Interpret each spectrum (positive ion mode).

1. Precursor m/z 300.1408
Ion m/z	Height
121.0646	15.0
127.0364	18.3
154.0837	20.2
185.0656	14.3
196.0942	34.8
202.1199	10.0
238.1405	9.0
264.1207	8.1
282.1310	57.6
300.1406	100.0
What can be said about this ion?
Ion formula probably C12H23NNaO6+. Another ion of the same compound would help confirm this. Confidence 0.83. Eluted at 27 s.
Peak assignments: 121.0646 C8H9O+; 127.0364 C4H8NaO3+; 154.0837 C6H13NNaO2+; 196.0942 C8H15NNaO3+; 238.1405 C11H21NNaO3+; 282.1310 C12H21NNaO5+; 300.1406 C12H23NNaO6+ precursor

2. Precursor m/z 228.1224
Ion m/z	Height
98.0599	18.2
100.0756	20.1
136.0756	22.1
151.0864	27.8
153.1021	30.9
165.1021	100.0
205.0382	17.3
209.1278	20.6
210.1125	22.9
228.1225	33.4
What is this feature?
Ion formula probably C11H18NO4+. Eluted at 28 s.

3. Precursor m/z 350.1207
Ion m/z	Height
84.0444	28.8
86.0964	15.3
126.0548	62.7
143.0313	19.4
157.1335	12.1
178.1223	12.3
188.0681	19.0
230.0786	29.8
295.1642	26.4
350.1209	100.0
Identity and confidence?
Ion formula probably C15H21NNaO7+. This scan alone may not settle the call. Confidence 0.72. Eluted at 29 s.
Peak assignments: 84.0444 C4H6NO+; 86.0964 C5H12N+; 126.0548 C6H8NO2+; 143.0313 C4H8NaO4+; 178.1223 C11H16NO+; 188.0681 C9H11NNaO2+; 230.0786 C11H13NNaO3+; 350.1209 C15H21NNaO7+ precursor

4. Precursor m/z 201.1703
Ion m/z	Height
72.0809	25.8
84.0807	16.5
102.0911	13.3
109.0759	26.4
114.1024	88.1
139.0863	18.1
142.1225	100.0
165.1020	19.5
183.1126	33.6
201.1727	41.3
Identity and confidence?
Ion C9H21N4O+, likely [M+H]+ of C9H20N4O; structure open. Confidence 0.85. Eluted at 21 s.
Peak assignments: 72.0809 C4H10N+; 84.0807 C5H10N+; 102.0911 C5H12NO+; 109.0759 C6H9N2+; 114.1024 C5H12N3+; 142.1225 C8H16NO+; 201.1727 C9H21N4O+ precursor

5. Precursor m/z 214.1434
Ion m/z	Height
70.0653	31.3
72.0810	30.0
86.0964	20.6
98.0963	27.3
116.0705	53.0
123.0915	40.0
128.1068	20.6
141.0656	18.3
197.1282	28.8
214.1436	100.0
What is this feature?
Ion C11H20NO3+, likely [M+H]+ of C11H19NO3; structure open. Confidence 0.80. Eluted at 29 s.
Peak assignments: 70.0653 C4H8N+; 72.0810 C4H10N+; 86.0964 C5H12N+; 98.0963 C6H12N+; 116.0705 C5H10NO2+; 128.1068 C7H14NO+; 214.1436 C11H20NO3+ precursor

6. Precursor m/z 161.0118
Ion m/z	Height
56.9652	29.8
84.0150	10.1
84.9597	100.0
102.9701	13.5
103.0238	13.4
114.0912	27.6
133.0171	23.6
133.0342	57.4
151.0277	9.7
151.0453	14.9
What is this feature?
Likely metal adduct ion. Confidence 0.52. Eluted at 21 s.

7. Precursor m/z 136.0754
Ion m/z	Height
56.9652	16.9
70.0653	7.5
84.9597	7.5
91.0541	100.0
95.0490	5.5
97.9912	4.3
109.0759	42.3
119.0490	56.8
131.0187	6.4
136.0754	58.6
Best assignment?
Composition C8H10NO+; not identified further. This scan alone may not settle the call. Confidence 0.98. Eluted at 23 s.
Peak assignments: 70.0653 C4H8N+; 91.0541 C7H7+; 95.0490 C6H7O+; 119.0490 C8H7O+; 136.0754 C8H10NO+ precursor

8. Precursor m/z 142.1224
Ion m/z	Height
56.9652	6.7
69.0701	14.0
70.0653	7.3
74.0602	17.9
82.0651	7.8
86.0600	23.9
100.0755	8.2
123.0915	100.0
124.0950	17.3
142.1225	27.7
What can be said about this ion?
Composition C8H16NO+; not identified further. This scan alone may not settle the call. Much of the strong signal is not assigned to this ion. Eluted at 23 s.

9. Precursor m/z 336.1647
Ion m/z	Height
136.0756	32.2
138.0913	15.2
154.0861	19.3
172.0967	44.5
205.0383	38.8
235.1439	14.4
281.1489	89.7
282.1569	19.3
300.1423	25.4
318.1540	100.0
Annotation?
Ion formula probably C14H26NO8+. Confidence 0.70. Eluted at 26 s.
Peak assignments: 136.0756 C8H10NO+; 138.0913 C8H12NO+; 154.0861 C8H12NO2+; 172.0967 C8H14NO3+; 300.1423 C14H22NO6+; 318.1540 C14H24NO7+

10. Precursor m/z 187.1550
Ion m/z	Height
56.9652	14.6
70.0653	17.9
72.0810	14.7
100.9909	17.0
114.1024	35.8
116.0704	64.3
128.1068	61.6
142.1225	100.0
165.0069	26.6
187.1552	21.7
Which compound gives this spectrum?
Ion C8H19N4O+, likely [M+H]+ of C8H18N4O; structure open. Eluted at 20 s.

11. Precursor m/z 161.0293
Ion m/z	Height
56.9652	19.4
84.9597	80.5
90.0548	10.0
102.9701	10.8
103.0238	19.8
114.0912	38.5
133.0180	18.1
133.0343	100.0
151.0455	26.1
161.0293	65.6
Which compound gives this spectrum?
Losses from the precursor: CO to 133.0343. Fragments with one fitting formula: 90.0548 C3H8NO2+. No confident formula. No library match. Eluted at 20 s.

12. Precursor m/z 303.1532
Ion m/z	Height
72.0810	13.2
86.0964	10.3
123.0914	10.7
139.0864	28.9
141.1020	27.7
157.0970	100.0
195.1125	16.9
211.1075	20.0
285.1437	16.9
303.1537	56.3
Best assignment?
Losses from the precursor: H2O to 285.1437, C6H10O4 to 157.0970, C6H10O5 to 141.1020, C6H12O6 to 123.0914. Candidate ion formulas, none certain: C13H23N2O6+ (88% of fragment height). If right, neutral C13H22N2O6, [M+H]+. Assuming C13H23N2O6+: peaks explained: 285.1437 C13H21N2O5+, 211.1075 C10H15N2O3+, 195.1125 C10H15N2O2+, 157.0970 C7H13N2O2+, 141.1020 C7H13N2O+, 139.0864 C7H11N2O+, 123.0914 C7H11N2+, 86.0964 C5H12N+, 72.0810 C4H10N+. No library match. Eluted at 22 s.

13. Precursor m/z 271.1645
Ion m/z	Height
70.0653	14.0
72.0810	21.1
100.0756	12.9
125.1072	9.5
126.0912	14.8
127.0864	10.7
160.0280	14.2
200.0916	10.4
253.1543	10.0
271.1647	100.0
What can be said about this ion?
Ion formula probably C13H23N2O4+. This scan alone may not settle the call. Confidence 0.88. Eluted at 25 s.
Peak assignments: 70.0653 C4H8N+; 72.0810 C4H10N+; 100.0756 C5H10NO+; 125.1072 C7H13N2+; 126.0912 C7H12NO+; 127.0864 C6H11N2O+; 200.0916 C9H14NO4+; 253.1543 C13H21N2O3+; 271.1647 C13H23N2O4+ precursor

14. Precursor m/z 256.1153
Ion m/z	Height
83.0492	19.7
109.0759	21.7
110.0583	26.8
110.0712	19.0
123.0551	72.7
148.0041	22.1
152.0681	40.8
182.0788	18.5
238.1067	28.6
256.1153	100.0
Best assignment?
Composition C10H19NNaO5+; not identified further. Another ion of the same compound would help confirm this. Eluted at 19 s.

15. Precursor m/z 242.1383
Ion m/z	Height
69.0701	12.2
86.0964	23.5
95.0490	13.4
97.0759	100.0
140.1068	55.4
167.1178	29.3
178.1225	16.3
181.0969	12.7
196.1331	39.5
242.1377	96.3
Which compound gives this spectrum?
Ion C12H20NO4+, likely [M+H]+ of C12H19NO4; structure open. Class: Carboxylic acids and derivatives. Confidence 0.88. Eluted at 27 s.
Peak assignments: 69.0701 C5H9+; 86.0964 C5H12N+; 95.0490 C6H7O+; 140.1068 C8H14NO+; 178.1225 C11H16NO+; 196.1331 C11H18NO2+; 242.1377 C12H20NO4+ precursor

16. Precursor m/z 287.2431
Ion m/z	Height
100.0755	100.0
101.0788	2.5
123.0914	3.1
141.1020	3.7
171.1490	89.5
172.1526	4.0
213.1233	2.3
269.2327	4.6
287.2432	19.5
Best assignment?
Likely N1,N12-Diacetylspermine, CC(=O)NCCCNCCCCNCCCNC(C)=O (C14H30N4O2, [M+H]+). Confidence 0.73. Eluted at 18 s.
Peak assignments: 100.0755 C5H10NO+ (*CCCNC(C)=O); 171.1490 C9H19N2O+ (*CCCCNCCCNC(C)=O); 269.2327 C14H29N4O+; 287.2432 C14H31N4O2+ precursor
Possible structures for C14H30N4O2 [M+H]+ (probability): 0.73 N1,N12-Diacetylspermine, CC(=O)NCCCNCCCCNCCCNC(C)=O; 0.27 not listed

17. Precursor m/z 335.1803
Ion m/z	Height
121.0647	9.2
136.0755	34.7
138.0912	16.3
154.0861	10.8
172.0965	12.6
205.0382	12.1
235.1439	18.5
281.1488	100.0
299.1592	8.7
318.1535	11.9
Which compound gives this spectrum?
Ion formula probably C14H27N2O7+. Class: Organooxygen compounds. This scan alone may not settle the call. Confidence 0.75. Eluted at 29 s.
Peak assignments: 121.0647 C8H9O+; 136.0755 C8H10NO+; 138.0912 C8H12NO+; 154.0861 C8H12NO2+; 172.0965 C8H14NO3+; 235.1439 C13H19N2O2+; 281.1488 C14H21N2O4+; 299.1592 C14H23N2O5+; 318.1535 C14H24NO7+

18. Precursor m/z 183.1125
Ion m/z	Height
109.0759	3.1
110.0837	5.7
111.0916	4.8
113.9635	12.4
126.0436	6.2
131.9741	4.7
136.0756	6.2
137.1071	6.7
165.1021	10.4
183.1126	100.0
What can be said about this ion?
Ion C9H15N2O2+, likely [M+H]+ of C9H14N2O2; structure open. Confidence 0.86. Eluted at 28 s.
Peak assignments: 109.0759 C6H9N2+; 111.0916 C6H11N2+; 136.0756 C8H10NO+; 137.1071 C8H13N2+; 165.1021 C9H13N2O+; 183.1126 C9H15N2O2+ precursor

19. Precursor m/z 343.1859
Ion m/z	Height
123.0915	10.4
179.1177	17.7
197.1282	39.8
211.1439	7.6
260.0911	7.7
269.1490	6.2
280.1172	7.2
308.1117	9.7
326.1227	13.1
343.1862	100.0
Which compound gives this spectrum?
Ion formula probably C16H27N2O6+. Confidence 0.58. Eluted at 24 s.
Peak assignments: 123.0915 C7H11N2+; 179.1177 C10H15N2O+; 197.1282 C10H17N2O2+; 211.1439 C11H19N2O2+; 269.1490 C13H21N2O4+; 280.1172 C14H18NO5+; 343.1862 C16H27N2O6+ precursor

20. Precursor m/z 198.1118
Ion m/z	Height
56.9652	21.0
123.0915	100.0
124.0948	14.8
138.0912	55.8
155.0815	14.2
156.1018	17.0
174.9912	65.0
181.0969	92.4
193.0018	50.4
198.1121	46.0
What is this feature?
Ion formula probably C10H16NO3+. Much of the strong signal is not assigned to this ion. Eluted at 21 s.

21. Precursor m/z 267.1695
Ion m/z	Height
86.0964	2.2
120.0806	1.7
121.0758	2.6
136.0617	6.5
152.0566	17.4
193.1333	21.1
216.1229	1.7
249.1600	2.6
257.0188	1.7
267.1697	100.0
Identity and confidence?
Losses from the precursor: H2O to 249.1600. Fragments with one fitting formula: 121.0758 C7H9N2+, 120.0806 C8H10N+, 86.0964 C5H12N+. No confident formula. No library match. Eluted at 24 s.

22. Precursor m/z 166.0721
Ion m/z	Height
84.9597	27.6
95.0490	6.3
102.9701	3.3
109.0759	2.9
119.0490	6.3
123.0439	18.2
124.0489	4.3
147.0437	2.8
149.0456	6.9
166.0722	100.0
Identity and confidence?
Ion C6H8N5O+, likely [M+H]+ of C6H7N5O; structure open. Eluted at 21 s.

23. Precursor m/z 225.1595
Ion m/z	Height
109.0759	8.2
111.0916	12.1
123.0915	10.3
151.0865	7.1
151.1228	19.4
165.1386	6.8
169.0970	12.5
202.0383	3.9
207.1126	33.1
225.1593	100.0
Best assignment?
Ion formula probably C12H21N2O2+. Confidence 0.59. Eluted at 26 s.
Peak assignments: 109.0759 C6H9N2+; 111.0916 C6H11N2+; 123.0915 C7H11N2+; 151.0865 C8H11N2O+; 151.1228 C9H15N2+; 165.1386 C10H17N2+; 169.0970 C8H13N2O2+; 225.1593 C12H21N2O2+ precursor

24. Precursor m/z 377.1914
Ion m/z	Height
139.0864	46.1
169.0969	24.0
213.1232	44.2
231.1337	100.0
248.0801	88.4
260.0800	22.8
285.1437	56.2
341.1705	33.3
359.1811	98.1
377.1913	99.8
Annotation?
Ion C16H29N2O8+, likely [M+H]+ of C16H28N2O8; structure open. Class: Carboxylic acids and derivatives. This scan alone may not settle the call. Confidence 0.77. Eluted at 24 s.
Peak assignments: 139.0864 C7H11N2O+; 169.0969 C8H13N2O2+; 213.1232 C10H17N2O3+; 231.1337 C10H19N2O4+; 285.1437 C13H21N2O5+; 341.1705 C16H25N2O6+; 359.1811 C16H27N2O7+; 377.1913 C16H29N2O8+ precursor
Possible structures for C16H28N2O8 [M+H]+ (probability): 0.07 CC(C)C(NCC(=O)C(O)C(O)C(O)CO)C(=O)N1CCCC1C(=O)O (in silico); 0.04 CC(C)C(NCC1(O)OC(CO)C(O)C1O)C(=O)N1CCCC1C(=O)O (in silico); 0.89 not listed

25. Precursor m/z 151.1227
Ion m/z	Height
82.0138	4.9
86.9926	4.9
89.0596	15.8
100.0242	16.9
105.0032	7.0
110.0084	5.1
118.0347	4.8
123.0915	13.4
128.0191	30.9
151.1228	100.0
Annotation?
Ion formula probably C9H15N2+. Another ion of the same compound would help confirm this. Eluted at 23 s.

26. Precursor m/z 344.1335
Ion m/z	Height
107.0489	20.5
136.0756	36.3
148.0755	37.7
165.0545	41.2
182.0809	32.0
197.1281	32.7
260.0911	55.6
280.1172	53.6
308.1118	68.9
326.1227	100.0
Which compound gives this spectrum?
Likely N-Fructosyl tyrosine, O=C(O)C(Cc1ccc(O)cc1)NCC1(O)OC(CO)C(O)C1O or a close isomer (C15H21NO8, [M+H]+). Class: Carboxylic acids and derivatives. Confidence 0.80. Eluted at 22 s.
Peak assignments: 107.0489 C7H7O+; 136.0756 C8H10NO+; 148.0755 C9H10NO+; 165.0545 C9H9O3+; 182.0809 C9H12NO3+; 260.0911 C14H14NO4+; 280.1172 C14H18NO5+; 308.1118 C15H18NO6+; 326.1227 C15H20NO7+
Possible structures for C15H21NO8 [M+H]+ (probability): 0.18 N-(1-deoxy-fructopyranos-1-yl)-tyrosine betaine, O=C(O)C(Cc1ccc(O)cc1)NCC1(O)OCC(O)C(O)C1O; 0.17 N-Fructosyl tyrosine, O=C(O)C(Cc1ccc(O)cc1)NCC1(O)OC(CO)C(O)C1O; 0.03 O=C(O)C(Cc1ccc(O)cc1)NCC(=O)C(O)C(O)C(O)CO; 0.62 not listed

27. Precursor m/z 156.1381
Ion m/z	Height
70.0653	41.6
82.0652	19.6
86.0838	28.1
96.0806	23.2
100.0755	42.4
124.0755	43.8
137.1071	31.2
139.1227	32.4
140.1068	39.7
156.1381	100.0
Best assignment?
Ion C9H18NO+, likely [M+H]+ of C9H17NO; structure open. Confidence 0.74. Eluted at 30 s.
Peak assignments: 70.0653 C4H8N+; 82.0652 C5H8N+; 96.0806 C6H10N+; 100.0755 C5H10NO+; 140.1068 C8H14NO+; 156.1381 C9H18NO+ precursor

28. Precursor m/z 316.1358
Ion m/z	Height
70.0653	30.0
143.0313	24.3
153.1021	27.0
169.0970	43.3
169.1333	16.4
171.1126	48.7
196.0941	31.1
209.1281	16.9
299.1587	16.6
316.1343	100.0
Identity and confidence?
Composition C12H23NNaO7+; not identified further. This scan alone may not settle the call. Eluted at 26 s.

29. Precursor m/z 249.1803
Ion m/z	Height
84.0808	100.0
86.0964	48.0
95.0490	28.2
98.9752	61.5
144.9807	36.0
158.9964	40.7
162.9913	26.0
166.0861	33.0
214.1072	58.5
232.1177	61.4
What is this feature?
Fragments with one fitting formula: 86.0964 C5H12N+, 84.0808 C5H10N+. No confident formula. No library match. Eluted at 20 s.

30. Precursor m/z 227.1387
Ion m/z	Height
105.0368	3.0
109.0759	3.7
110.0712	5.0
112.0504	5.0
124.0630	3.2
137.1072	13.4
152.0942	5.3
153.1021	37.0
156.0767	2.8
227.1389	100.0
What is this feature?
Ion formula probably C11H19N2O3+. Confidence 0.83. Eluted at 19 s.
Peak assignments: 109.0759 C6H9N2+; 137.1072 C8H13N2+; 152.0942 C8H12N2O+•; 153.1021 C8H13N2O+; 227.1389 C11H19N2O3+ precursor

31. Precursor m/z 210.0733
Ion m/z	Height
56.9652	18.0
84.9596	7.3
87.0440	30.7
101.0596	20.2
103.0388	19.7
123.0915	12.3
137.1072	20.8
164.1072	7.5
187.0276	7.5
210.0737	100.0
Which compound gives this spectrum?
Composition C8H13NNaO4+; not identified further. Another ion of the same compound would help confirm this. Eluted at 25 s.

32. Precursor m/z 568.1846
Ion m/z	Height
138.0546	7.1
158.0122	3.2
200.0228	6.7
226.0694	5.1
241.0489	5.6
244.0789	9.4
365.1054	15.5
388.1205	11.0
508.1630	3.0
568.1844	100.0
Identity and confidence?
Tentatively CC(=O)NC1C(OC2C(OC3C(O)C(O)OC(CO)C3O)OC(CO)C(O)C2O)OC(CO)C(O)C1O or a related isomer (C20H35NO16, [M+Na]+). Class: Organooxygen compounds. Confidence 0.50. Eluted at 19 s.
Peak assignments: 138.0546 C7H8NO2+; 241.0489 C14H9O4+; 244.0789 C8H15NNaO6+; 365.1054 C12H22NaO11+; 388.1205 C14H23NNaO10+; 508.1630 C18H31NNaO14+; 568.1844 C20H35NNaO16+ precursor

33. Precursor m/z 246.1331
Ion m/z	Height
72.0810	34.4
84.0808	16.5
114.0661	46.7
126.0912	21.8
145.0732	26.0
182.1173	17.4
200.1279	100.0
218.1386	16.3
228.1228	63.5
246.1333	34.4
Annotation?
Ion C11H20NO5+, likely [M+H]+ of C11H19NO5; structure open. Class: Carboxylic acids and derivatives. Confidence 0.74. Eluted at 20 s.
Peak assignments: 72.0810 C4H10N+; 84.0808 C5H10N+; 126.0912 C7H12NO+; 182.1173 C10H16NO2+; 200.1279 C10H18NO3+; 218.1386 C10H20NO4+; 228.1228 C11H18NO4+; 246.1333 C11H20NO5+ precursor

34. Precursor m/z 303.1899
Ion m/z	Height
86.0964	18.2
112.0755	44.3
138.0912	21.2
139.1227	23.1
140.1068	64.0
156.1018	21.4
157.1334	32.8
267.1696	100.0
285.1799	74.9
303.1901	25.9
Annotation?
Ion formula probably C14H27N2O5+. This scan alone may not settle the call. Confidence 0.74. Eluted at 28 s.
Peak assignments: 86.0964 C5H12N+; 112.0755 C6H10NO+; 138.0912 C8H12NO+; 139.1227 C8H15N2+; 140.1068 C8H14NO+; 156.1018 C8H14NO2+; 157.1334 C8H17N2O+; 267.1696 C14H23N2O3+; 285.1799 C14H25N2O4+; 303.1901 C14H27N2O5+ precursor

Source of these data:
Sample origin: Homo sapiens
Instrument: Q Exactive
Study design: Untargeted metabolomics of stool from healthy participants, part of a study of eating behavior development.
Material: stool
Extract: ethanol-water (9:1)
Method: C18 RP-UHPLC, Q Exactive, positive mode
Clinical group: healthy
Project: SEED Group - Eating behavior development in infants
Tags: Metabolomics
